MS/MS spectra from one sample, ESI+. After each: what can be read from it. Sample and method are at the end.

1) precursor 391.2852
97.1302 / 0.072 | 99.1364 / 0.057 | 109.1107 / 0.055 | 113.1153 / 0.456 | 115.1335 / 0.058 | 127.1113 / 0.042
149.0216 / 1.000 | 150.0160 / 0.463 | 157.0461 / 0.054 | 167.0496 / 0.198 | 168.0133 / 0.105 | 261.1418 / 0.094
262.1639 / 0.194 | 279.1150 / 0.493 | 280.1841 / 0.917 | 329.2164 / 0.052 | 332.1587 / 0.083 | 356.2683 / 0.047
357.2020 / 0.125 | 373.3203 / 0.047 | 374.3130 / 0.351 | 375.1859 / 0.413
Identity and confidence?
Best ion formula, uncertain: C24H39O4+. Some main peaks are unassigned, so the spectrum may be mixed. Elutes at 20.7 min.

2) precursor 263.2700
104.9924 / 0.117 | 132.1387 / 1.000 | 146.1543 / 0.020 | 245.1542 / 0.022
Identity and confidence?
Best ion formula, uncertain: C14H35N2O2+. Elutes at 20.6 min.
Assigned peaks: 132.1387 C7H18NO+

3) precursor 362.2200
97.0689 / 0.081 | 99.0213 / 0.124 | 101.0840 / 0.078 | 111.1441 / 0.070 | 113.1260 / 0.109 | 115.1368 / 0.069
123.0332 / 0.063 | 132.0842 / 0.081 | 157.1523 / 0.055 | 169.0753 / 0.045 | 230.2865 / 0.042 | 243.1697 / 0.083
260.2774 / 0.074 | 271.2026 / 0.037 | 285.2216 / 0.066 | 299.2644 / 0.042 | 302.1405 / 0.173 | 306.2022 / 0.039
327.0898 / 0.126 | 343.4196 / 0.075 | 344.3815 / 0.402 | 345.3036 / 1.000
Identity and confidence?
Composition C17H32NO7+; not identified further. This scan alone may not settle the call. Elutes at 20.9 min.

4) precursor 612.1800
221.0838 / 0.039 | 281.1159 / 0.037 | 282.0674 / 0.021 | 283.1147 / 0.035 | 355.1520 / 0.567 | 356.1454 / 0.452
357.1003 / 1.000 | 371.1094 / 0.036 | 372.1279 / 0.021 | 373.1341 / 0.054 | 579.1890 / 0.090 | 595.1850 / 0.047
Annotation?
Reads as siloxane background ion. This scan alone may not settle the call. Elutes at 20.5 min.

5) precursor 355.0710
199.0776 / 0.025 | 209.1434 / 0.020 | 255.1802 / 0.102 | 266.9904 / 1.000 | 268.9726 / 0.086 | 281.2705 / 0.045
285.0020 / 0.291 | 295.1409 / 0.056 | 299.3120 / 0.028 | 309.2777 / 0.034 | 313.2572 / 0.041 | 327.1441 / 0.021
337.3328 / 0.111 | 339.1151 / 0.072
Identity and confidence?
Reads as siloxane background ion. This scan alone may not settle the call. Elutes at 20.6 min.

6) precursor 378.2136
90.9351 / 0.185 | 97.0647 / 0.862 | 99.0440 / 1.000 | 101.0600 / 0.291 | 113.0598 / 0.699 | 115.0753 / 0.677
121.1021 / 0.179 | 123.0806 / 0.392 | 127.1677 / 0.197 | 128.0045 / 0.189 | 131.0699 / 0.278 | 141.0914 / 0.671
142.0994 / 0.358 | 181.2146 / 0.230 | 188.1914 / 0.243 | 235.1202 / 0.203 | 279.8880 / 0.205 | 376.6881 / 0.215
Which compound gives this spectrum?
Best ion formula, uncertain: C17H32NO8+. The call may need more than this one scan. Elutes at 20.7 min.
Assigned peaks: 141.0914 C8H13O2+; 131.0699 C6H11O3+; 123.0806 C8H11O+; 121.1021 C9H13+; 115.0753 C6H11O2+; 113.0598 C6H9O2+; 101.0600 C5H9O2+; 99.0440 C5H7O2+; 97.0647 C6H9O+

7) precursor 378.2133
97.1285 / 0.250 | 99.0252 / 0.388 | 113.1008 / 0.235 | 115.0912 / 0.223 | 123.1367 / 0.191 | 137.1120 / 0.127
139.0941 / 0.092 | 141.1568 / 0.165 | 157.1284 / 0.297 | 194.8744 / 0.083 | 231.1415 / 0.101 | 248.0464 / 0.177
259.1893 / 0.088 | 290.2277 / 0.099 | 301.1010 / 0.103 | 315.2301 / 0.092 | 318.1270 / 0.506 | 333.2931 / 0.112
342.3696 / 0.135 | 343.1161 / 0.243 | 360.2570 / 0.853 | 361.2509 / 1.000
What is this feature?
Best ion formula, uncertain: C17H32NO8+. This scan alone may not settle the call. Elutes at 20.9 min.

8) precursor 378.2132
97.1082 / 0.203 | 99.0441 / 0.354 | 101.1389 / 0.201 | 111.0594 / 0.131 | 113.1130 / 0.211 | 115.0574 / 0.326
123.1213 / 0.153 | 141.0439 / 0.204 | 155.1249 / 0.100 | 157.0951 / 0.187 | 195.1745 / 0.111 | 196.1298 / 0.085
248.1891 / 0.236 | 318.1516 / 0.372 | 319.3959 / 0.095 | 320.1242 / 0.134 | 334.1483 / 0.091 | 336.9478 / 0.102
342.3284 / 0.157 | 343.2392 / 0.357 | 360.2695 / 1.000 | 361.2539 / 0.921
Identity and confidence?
Best ion formula, uncertain: C17H32NO8+. This scan alone may not settle the call. Elutes at 21.0 min.

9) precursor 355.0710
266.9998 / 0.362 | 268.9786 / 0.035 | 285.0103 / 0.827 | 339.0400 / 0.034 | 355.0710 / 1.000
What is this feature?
Reads as siloxane background ion. Elutes at 20.6 min.

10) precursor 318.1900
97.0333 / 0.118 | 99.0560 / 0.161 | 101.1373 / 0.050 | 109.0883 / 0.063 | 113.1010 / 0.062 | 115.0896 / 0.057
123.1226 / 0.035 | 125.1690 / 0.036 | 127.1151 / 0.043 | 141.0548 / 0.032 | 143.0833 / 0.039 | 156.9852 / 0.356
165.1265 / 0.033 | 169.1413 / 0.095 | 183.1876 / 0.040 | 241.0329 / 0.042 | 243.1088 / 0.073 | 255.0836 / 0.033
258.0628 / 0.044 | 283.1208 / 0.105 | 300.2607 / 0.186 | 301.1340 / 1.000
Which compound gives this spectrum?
Composition C15H28NO6+; not identified further. This scan alone may not settle the call. Some main peaks are unassigned, so the spectrum may be mixed. Elutes at 20.8 min.

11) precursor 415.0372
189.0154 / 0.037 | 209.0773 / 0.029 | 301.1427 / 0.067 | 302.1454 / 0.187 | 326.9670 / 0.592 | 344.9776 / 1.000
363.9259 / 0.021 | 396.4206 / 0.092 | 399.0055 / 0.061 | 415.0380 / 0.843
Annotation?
Reads as inorganic or metal-containing ion. Elutes at 20.5 min.

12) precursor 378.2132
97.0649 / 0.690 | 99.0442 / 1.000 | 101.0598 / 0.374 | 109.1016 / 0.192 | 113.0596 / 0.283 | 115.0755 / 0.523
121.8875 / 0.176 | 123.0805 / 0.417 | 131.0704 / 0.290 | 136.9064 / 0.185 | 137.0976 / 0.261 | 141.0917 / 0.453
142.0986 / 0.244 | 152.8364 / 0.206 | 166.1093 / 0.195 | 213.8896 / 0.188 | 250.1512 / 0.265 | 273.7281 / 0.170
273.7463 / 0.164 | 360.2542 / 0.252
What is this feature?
Best ion formula, uncertain: C17H32NO8+. This scan alone may not settle the call. Elutes at 21.0 min.
Assigned peaks: 141.0917 C8H13O2+; 137.0976 C9H13O+; 131.0704 C6H11O3+; 123.0805 C8H11O+; 115.0755 C6H11O2+; 113.0596 C6H9O2+; 109.1016 C8H13+; 101.0598 C5H9O2+; 99.0442 C5H7O2+; 97.0649 C6H9O+

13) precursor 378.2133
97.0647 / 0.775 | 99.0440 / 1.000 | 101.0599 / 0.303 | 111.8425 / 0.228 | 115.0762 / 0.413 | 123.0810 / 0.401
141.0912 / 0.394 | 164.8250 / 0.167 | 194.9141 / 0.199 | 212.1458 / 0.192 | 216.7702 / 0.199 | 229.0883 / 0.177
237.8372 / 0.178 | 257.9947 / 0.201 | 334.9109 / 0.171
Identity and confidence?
Best ion formula, uncertain: C17H32NO8+. This scan alone may not settle the call. Elutes at 20.9 min.
Assigned peaks: 141.0912 C8H13O2+; 123.0810 C8H11O+; 115.0762 C6H11O2+; 101.0599 C5H9O2+; 99.0440 C5H7O2+; 97.0647 C6H9O+

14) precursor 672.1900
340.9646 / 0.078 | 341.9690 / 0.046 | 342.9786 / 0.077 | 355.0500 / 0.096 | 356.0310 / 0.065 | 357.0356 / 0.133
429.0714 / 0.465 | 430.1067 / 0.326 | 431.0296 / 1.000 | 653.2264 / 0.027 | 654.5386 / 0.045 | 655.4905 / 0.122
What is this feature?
Reads as siloxane background ion. This scan alone may not settle the call. Elutes at 21.2 min.

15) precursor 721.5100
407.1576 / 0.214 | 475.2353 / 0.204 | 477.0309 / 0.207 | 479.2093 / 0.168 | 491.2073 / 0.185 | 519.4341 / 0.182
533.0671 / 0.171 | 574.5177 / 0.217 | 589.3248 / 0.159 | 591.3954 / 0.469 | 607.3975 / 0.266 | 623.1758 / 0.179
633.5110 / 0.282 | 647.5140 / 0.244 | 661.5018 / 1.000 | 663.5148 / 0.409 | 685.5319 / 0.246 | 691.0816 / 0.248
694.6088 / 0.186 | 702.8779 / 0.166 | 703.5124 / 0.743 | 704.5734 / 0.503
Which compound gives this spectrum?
Mass differences fit HCl to 685.5319. Elutes at 21.1 min.

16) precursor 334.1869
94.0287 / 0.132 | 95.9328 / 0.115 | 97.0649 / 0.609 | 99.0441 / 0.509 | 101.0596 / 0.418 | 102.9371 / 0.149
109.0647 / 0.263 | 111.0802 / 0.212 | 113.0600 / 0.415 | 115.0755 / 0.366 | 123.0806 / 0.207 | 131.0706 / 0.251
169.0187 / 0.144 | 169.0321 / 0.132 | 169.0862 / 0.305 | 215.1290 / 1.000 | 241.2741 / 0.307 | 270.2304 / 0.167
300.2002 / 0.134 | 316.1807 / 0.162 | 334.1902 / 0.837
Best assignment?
Best ion formula, uncertain: C15H28NO7+. The call may need more than this one scan. Elutes at 21.0 min.
Assigned peaks: 334.1902 C15H28NO7+ precursor; 215.1290 C11H19O4+; 169.0862 C9H13O3+; 131.0706 C6H11O3+; 123.0806 C8H11O+; 115.0755 C6H11O2+; 113.0600 C6H9O2+; 111.0802 C7H11O+; 109.0647 C7H9O+; 101.0596 C5H9O2+; 99.0441 C5H7O2+; 97.0649 C6H9O+

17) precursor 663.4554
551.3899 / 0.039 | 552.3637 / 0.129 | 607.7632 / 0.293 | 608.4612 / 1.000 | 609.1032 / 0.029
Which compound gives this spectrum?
Composition C42H64O4P+; not identified further. This scan alone may not settle the call. Some main peaks are unassigned, so the spectrum may be mixed. Elutes at 21.2 min.

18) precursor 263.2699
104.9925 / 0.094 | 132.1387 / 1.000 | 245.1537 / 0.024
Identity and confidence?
Best ion formula, uncertain: C14H35N2O2+. Elutes at 21.0 min.
Assigned peaks: 132.1387 C7H18NO+

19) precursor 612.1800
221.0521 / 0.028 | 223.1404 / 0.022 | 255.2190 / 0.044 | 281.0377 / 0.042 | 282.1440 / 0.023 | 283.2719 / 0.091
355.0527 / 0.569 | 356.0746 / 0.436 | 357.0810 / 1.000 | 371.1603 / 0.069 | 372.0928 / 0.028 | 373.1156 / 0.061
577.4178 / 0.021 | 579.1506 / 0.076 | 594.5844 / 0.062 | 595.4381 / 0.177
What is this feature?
Reads as siloxane background ion. This scan alone may not settle the call. Elutes at 20.7 min.

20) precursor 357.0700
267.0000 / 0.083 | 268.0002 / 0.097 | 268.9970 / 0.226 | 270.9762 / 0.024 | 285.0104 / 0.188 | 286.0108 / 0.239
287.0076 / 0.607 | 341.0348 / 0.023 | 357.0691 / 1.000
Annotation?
Candidate ion formulas, none certain: C15H12F3N2O5+ 0.16. Elutes at 20.5 min.

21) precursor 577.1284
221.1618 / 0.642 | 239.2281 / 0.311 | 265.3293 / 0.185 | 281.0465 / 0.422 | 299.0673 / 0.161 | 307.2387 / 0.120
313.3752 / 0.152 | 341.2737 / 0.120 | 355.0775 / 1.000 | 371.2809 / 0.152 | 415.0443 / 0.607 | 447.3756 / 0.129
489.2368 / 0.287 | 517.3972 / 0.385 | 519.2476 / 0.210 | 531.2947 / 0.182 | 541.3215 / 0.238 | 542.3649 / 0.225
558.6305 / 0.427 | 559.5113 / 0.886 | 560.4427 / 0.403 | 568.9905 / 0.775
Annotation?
Reads as siloxane background ion. This scan alone may not settle the call. Elutes at 20.6 min.

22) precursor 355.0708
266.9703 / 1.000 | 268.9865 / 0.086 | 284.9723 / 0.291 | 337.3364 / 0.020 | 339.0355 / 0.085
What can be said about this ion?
Reads as siloxane background ion. This scan alone may not settle the call. Elutes at 20.4 min.

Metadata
Acquired on: LTQ Velos ETD
Method: LC-MS/MS lipidomics positive mode
Run type: blank
Dataset: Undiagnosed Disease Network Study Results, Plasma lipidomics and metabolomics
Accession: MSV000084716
